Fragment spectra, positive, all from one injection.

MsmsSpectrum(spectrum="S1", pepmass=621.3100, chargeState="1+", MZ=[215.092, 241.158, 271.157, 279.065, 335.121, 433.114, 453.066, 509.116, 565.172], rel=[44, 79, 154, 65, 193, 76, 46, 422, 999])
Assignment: Composition C33H51O7P2+; not identified further. A better scan would help confirm this. Some main peaks are unassigned, so the spectrum may be mixed. Eluted at 722 s.

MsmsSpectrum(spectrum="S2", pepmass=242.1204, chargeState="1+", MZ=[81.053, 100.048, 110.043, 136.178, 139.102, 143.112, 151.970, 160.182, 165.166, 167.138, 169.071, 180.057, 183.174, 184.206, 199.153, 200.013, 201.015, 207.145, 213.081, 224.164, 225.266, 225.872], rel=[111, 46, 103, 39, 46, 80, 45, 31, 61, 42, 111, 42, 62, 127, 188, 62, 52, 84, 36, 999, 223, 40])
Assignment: Ion formula probably C12H20NO2S+. A better scan would help confirm this. Some main peaks are unassigned, so the spectrum may be mixed. Eluted at 769 s.

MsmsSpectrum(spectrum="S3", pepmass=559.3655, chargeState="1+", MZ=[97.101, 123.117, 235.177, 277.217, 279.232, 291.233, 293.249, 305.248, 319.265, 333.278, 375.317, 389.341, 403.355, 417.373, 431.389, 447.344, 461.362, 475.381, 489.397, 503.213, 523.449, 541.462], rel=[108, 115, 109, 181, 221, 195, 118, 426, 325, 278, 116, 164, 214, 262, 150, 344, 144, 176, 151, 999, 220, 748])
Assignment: Low-mass fragments fit 123.117 C9H15+, 97.101 C7H13+. No confident formula. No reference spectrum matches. Eluted at 682 s.

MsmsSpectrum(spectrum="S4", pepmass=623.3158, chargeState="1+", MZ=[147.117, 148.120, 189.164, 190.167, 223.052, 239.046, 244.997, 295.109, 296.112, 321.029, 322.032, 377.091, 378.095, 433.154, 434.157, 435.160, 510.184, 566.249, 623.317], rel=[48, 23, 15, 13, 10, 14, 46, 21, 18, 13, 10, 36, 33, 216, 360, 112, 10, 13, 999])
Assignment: Ion formula probably C33H51O7P2+. The selected precursor is its M+2 isotope peak. Eluted at 728 s.

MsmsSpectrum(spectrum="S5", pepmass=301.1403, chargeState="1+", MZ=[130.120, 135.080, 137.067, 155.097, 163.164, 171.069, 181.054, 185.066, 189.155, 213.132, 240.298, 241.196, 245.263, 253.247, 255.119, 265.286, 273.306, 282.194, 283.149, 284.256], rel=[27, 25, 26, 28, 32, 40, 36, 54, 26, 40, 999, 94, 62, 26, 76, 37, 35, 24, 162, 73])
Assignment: Ion formula probably C16H22NaO4+. A better scan would help confirm this. Eluted at 690 s.

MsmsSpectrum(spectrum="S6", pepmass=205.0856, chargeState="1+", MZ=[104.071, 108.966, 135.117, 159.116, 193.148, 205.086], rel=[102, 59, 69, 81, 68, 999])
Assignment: Ion formula probably C12H13O3+. A better scan would help confirm this. Eluted at 743 s.

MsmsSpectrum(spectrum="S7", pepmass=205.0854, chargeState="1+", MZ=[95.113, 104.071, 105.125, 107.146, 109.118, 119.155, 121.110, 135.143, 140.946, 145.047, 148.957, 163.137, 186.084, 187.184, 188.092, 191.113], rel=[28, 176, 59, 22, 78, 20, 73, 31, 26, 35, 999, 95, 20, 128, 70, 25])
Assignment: Ion formula probably C12H13O3+. A better scan would help confirm this. Some main peaks are unassigned, so the spectrum may be mixed. Eluted at 716 s.

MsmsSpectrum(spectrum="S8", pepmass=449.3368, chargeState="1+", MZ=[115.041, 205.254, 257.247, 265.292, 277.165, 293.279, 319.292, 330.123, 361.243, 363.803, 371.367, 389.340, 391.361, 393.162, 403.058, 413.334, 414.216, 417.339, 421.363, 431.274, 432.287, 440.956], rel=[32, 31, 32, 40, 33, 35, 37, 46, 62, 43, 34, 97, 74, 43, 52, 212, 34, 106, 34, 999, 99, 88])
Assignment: Ion formula probably C26H45N2O4+. A better scan would help confirm this. Some main peaks are unassigned, so the spectrum may be mixed. Eluted at 701 s.

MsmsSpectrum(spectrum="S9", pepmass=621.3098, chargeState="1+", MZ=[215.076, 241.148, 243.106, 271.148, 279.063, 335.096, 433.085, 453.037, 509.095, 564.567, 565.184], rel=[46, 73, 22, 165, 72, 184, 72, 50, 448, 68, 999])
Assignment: Composition C33H51O7P2+; not identified further. A better scan would help confirm this. Some main peaks are unassigned, so the spectrum may be mixed. Eluted at 731 s.

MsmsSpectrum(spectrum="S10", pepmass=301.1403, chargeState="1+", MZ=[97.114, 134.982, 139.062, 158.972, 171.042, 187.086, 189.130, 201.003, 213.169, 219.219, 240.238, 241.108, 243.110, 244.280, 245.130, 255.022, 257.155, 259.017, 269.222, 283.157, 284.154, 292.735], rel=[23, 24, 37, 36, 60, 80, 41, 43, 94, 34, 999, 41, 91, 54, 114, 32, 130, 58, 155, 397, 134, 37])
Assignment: Composition C16H22NaO4+; not identified further. A better scan would help confirm this. Eluted at 729 s.

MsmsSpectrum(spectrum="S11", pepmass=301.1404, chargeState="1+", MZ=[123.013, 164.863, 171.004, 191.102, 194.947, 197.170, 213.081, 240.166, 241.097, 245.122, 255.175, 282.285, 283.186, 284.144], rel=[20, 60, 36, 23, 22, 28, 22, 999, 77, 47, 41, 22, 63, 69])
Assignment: Composition C16H22NaO4+; not identified further. This ion alone may not settle the call. Eluted at 703 s.

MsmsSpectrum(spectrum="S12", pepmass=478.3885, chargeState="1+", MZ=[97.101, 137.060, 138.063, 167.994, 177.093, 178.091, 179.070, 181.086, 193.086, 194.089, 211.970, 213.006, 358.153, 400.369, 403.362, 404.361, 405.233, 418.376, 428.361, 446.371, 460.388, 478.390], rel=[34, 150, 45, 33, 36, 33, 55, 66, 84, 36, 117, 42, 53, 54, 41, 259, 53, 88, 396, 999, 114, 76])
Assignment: Ion formula probably C29H52NO4+. A better scan would help confirm this. Eluted at 703 s.

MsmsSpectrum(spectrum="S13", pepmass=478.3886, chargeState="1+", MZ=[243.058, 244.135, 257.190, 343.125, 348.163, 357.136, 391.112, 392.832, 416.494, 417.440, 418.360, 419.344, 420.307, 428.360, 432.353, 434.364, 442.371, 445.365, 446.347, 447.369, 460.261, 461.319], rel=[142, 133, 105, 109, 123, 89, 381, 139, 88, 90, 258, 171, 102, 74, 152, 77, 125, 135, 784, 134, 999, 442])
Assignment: Ion formula probably C29H52NO4+. Some main peaks are unassigned, so the spectrum may be mixed. Eluted at 681 s.

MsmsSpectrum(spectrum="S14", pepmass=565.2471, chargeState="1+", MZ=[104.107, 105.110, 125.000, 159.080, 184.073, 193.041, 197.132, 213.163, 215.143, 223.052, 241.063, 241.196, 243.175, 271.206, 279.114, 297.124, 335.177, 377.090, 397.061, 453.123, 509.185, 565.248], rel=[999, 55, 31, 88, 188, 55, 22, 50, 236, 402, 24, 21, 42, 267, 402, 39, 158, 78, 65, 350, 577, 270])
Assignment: Ion formula probably C29H43O7P2+. (p = 0.58). Eluted at 727 s.
Peaks:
- m/z 565.248 precursor
- m/z 509.185 C25H35O7P2+ loss of C4H8
- m/z 453.123 C21H27O7P2+
- m/z 397.061 C17H19O7P2+
- m/z 377.090 C15H23O7P2+
- m/z 335.177 C19H28O3P+
- m/z 279.114 C15H20O3P+
- m/z 271.206 C19H27O+
- m/z 243.175 C17H23O+
- m/z 223.052 C11H12O3P+
- m/z 215.143 C15H19O+
- m/z 213.163 C16H21+
- m/z 184.073 C9H12O4+•
- m/z 159.080 C11H11O+

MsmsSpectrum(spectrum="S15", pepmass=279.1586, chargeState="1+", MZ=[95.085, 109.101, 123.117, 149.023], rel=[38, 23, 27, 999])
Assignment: Tentatively Dibutyl phthalate, CCCCOC(=O)c1ccccc1C(=O)OCCCC or a related isomer (C16H22O4, [M+H]+). Class: Benzene and substituted derivatives. (p = 0.52). Eluted at 698 s.
Structure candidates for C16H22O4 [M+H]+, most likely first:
- Dibutyl phthalate, CCCCOC(=O)c1ccccc1C(=O)OCCCC (52%)
- Diisobutyl phthalate, CC(C)COC(=O)c1ccccc1C(=O)OCC(C)C (7%)
- MEHP, CCCCC(CC)COC(=O)c1ccccc1C(=O)O (5%)
- not listed (36%)
Peaks:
- m/z 149.023 C8H5O3+

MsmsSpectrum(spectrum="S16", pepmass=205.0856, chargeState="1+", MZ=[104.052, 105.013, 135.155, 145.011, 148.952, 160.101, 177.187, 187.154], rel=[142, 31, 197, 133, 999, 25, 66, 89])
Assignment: Ion formula probably C12H13O3+. A better scan would help confirm this. Some main peaks are unassigned, so the spectrum may be mixed. Eluted at 690 s.

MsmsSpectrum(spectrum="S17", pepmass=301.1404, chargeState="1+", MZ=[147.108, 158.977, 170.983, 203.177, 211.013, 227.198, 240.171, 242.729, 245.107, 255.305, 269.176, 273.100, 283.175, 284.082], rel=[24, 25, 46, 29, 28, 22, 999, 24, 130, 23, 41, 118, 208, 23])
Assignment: Ion formula probably C16H22NaO4+. A better scan would help confirm this. Eluted at 756 s.

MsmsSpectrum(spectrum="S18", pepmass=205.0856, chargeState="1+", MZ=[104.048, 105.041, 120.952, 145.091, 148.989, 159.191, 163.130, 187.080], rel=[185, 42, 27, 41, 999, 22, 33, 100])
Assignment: Composition C12H13O3+; not identified further. A better scan would help confirm this. Some main peaks are unassigned, so the spectrum may be mixed. Eluted at 752 s.

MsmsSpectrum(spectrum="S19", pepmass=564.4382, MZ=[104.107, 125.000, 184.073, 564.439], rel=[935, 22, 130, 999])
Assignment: Ion C30H63NO6P+, likely [M+H]+ of C30H62NO6P; structure open. Class: Glycerophospholipids. (p = 0.94). Eluted at 735 s.
Peaks:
- m/z 564.439 precursor
- m/z 184.073 C5H15NO4P+
- m/z 104.107 C5H14NO+

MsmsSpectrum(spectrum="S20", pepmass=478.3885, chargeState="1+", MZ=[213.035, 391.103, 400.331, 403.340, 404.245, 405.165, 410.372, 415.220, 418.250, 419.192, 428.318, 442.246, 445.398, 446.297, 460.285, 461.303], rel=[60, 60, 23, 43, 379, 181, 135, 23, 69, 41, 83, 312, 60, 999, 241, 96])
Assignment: Ion formula probably C29H52NO4+. A better scan would help confirm this. Some main peaks are unassigned, so the spectrum may be mixed. Eluted at 704 s.

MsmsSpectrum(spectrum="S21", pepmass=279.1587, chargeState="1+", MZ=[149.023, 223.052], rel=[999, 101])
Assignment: Tentatively Dibutyl phthalate, CCCCOC(=O)c1ccccc1C(=O)OCCCC or a related isomer (C16H22O4, [M+H]+). Class: Benzene and substituted derivatives. (p = 0.52). Eluted at 722 s.
Structure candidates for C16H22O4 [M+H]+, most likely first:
- Dibutyl phthalate, CCCCOC(=O)c1ccccc1C(=O)OCCCC (52%)
- Diisobutyl phthalate, CC(C)COC(=O)c1ccccc1C(=O)OCC(C)C (7%)
- MEHP, CCCCC(CC)COC(=O)c1ccccc1C(=O)O (5%)
- not listed (36%)
Peaks:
- m/z 149.023 C8H5O3+

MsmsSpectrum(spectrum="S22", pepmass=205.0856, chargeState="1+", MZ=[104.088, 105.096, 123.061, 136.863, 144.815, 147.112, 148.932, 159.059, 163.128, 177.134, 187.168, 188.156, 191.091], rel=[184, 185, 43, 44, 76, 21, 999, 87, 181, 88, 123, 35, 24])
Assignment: Ion formula probably C12H13O3+. A better scan would help confirm this. Some main peaks are unassigned, so the spectrum may be mixed. Eluted at 732 s.

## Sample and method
Source: Homo sapiens
MS platform: LTQ Velos ETD
Clinical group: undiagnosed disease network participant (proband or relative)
Method: LC-MS/MS lipidomics positive mode
Material: blood plasma
Dataset: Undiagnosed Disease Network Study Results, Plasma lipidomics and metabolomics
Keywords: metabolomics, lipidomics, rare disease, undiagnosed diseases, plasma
